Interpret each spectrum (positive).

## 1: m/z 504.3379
strong (>30%): 89.0597 [C4H9O2+] 133.0863 [C6H13O3+]
medium (5-30%): 87.0439 [C4H7O2+] 103.0387 [C4H7O3+] 103.8690 124.9765 141.1780 177.1120 [C8H17O4+] 407.8631 459.2819 [C20H43O11+ loss of C2H7N]
weak (<5%): 54.0447 70.0233 76.0851
Annotation: [M+NH4]+ of C22H46O11; best candidate, uncertain: CCOCCOCCOCCOCCOCCOCCOCCOCCOCCOCCO. Retention time: 2.0 min.
Possible structures for C22H46O11 [M+NH4]+ (probability): 0.62 CCOCCOCCOCCOCCOCCOCCOCCOCCOCCOCCO; 0.03 OCCOCCOCCOCCOCCCCOCCOCCOCCOCCOCCO; 0.35 something else

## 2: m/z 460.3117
strong (>30%): 89.0598 [C4H9O2+] 133.0860 [C6H13O3+] 415.2559
medium (5-30%): 59.0609 177.1122 [C8H17O4+] 411.2253 427.2232 460.3141 [C20H46NO10+ precursor]
weak (<5%): 103.0390 119.8938 221.1407 337.9249 380.1819 428.0188
Annotation: [M+NH4]+ of C20H42O10; best candidate, uncertain: PEG-10EO, CCOCCOCCOCCOCCOCCOCCOCCOCCOCCO. Retention time: 1.9 min.
Possible structures for C20H42O10 [M+NH4]+ (probability): 0.53 PEG-10EO, CCOCCOCCOCCOCCOCCOCCOCCOCCOCCO; 0.47 something else

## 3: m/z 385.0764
strong (>30%): 97.0284 [C5H5O2+] 126.0661 265.0337 [C12H9O7+] 293.0284 [C13H9O8+ loss of C3H8O3] 325.0537
medium (5-30%): 139.0389 [C7H7O3+] 205.0144 209.0450 [C10H9O5+] 221.0449 [C11H9O5+] 237.0398 [C11H9O6+] 261.0019 283.0440 [C12H11O8+] 294.0341 321.0239 [C14H9O9+ loss of C2H8O2]
Annotation: Best ion formula, uncertain: C16H17O11+. Retention time: 1.9 min.

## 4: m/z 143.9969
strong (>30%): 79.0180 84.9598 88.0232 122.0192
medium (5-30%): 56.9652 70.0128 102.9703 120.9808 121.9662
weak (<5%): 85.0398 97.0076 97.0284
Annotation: Likely inorganic or metal-containing ion. A better scan would help confirm this. Retention time: 2.0 min.

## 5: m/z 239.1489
strong (>30%): 89.0598 [C4H9O2+] 133.0862 [C6H13O3+]
medium (5-30%): 73.0286 [C3H5O2+] 184.0237 195.1228 [C8H19O5+ loss of C2H4O]
weak (<5%): 59.0496 84.9599 87.0446 177.1126 [C8H17O4+ loss of C2H6O2] 206.9921 220.1591 226.0354 234.9615 239.1477 [C10H23O6+ precursor]
Annotation: [M+H]+ of C10H22O6, probably pentaethylene glycol, OCCOCCOCCOCCOCCO. Retention time: 1.8 min.
Possible structures for C10H22O6 [M+H]+ (probability): 0.85 pentaethylene glycol, OCCOCCOCCOCCOCCO; 0.15 something else

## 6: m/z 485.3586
strong (>30%): 102.0914 [C5H12NO+] 485.3589 [C26H49N2O6+ precursor]
medium (5-30%): 123.1170 [C9H15+] 184.1696 [C11H22NO+] 302.1957 [C15H28NO5+]
weak (<5%): 84.0807 128.1069 [C7H14NO+] 198.1270 288.9647 328.7210
Annotation: [M+H]+ of C26H48N2O6, probably CC1(C)CC(OC(=O)CCC(=O)OC2CC(C)(C)N(CCO)C(C)(C)C2)CC(C)(C)N1CCO. Retention time: 1.9 min.
Possible structures for C26H48N2O6 [M+H]+ (probability): 0.72 CC1(C)CC(OC(=O)CCC(=O)OC2CC(C)(C)N(CCO)C(C)(C)C2)CC(C)(C)N1CCO; 0.04 CCON1C(C)(C)CC(OC(=O)CCC(=O)OC2CC(C)(C)N(OCC)C(C)(C)C2)CC1(C)C; 0.24 something else

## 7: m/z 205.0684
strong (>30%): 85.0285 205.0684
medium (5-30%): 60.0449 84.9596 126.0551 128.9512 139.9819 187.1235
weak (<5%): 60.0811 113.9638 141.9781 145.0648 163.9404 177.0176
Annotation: Best ion formula, uncertain: C6H14NaO6+. A better scan would help confirm this. Retention time: 1.9 min.

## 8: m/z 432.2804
strong (>30%): 89.0597 [C4H9O2+] 133.0859 [C6H13O3+]
medium (5-30%): 87.0442 [C4H7O2+] 177.1122 [C8H17O4+] 415.2538 [C18H39O10+ loss of NH3]
weak (<5%): 90.0629 107.0702 131.0704 221.1376
Annotation: [M+NH4]+ of C18H38O10, probably Nonaethylene glycol, OCCOCCOCCOCCOCCOCCOCCOCCOCCO. Retention time: 1.9 min.
Possible structures for C18H38O10 [M+NH4]+ (probability): 0.88 Nonaethylene glycol, OCCOCCOCCOCCOCCOCCOCCOCCOCCO; 0.12 something else

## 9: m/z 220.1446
strong (>30%): 90.9766 130.0651 [C9H8N+ loss of C3H10N2O] 175.0869 [C10H11N2O+ loss of C2H7N]
medium (5-30%): 58.0657 [C3H8N+] 102.0912 [C5H12NO+] 115.0394 123.1166 [C9H15+ loss of C3H3N3O] 143.0345 158.0605 197.0117 202.1591
weak (<5%): 63.9889 111.0229 133.0323
Annotation: Ion formula C12H18N3O+; adduct and structure open. A better scan would help confirm this. Retention time: 1.8 min.

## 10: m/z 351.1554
strong (>30%): 166.0865 [C9H12NO2+] 194.0811 [C10H12NO3+]
medium (5-30%): 84.0449 [C4H6NO+] 90.9768 100.0957 148.0760 [C9H10NO+] 176.0717 201.2578 269.1524 287.1649 289.8252 315.1315 317.2146 345.8204
Annotation: Likely formula C17H22N2O6 ([M+H]+, ion C17H23N2O6+). A better scan would help confirm this. Retention time: 1.9 min.
Possible structures for C17H22N2O6 [M+H]+ (probability): 0.16 CC(C)CC(NC(CC(=O)c1ccccc1NC=O)C(=O)O)C(=O)O (in silico); 0.84 something else

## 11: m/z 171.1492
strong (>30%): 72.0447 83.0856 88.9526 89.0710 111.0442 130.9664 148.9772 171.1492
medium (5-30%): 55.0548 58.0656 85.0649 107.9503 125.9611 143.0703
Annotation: Best ion formula, uncertain: C9H19N2O+. Much of the strong signal is not assigned to this ion. Retention time: 1.9 min.

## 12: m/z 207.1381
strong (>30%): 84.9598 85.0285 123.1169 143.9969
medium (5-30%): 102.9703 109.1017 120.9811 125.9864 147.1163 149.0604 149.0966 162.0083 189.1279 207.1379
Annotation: Ion formula C13H19O2+; adduct and structure open. Much of the strong signal is not assigned to this ion. Retention time: 2.0 min.

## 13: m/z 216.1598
strong (>30%): 74.0603 [C3H8NO+] 102.0550 [C4H8NO2+]
medium (5-30%): 56.0500 [C3H6N+] 113.0594 [C6H9O2+] 141.0547 151.9381 155.0706 157.0259
weak (<5%): 109.1011 124.0754 133.9277 143.0849 151.1119 173.0813
Annotation: Best ion formula, uncertain: C11H22NO3+. Likely class: Carboxylic acids and derivatives. Possibly formed in the source. Retention time: 1.9 min.

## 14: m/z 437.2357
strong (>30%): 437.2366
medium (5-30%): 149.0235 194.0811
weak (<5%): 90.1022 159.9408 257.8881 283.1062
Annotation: Best ion formula, uncertain: C18H38NaO10+. This ion alone may not settle the call. Retention time: 1.9 min.

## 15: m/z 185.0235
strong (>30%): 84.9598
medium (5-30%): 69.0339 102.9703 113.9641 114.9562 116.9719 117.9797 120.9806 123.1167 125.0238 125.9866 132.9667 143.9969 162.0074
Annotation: Likely inorganic or metal-containing ion. Retention time: 2.0 min.

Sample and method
Source given for the study: environmental samples
Mass spectrometer: Q Exactive
Preparation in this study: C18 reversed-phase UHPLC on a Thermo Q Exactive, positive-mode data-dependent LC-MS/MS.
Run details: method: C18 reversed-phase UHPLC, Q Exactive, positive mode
Title: EMP 500 Metabolomics
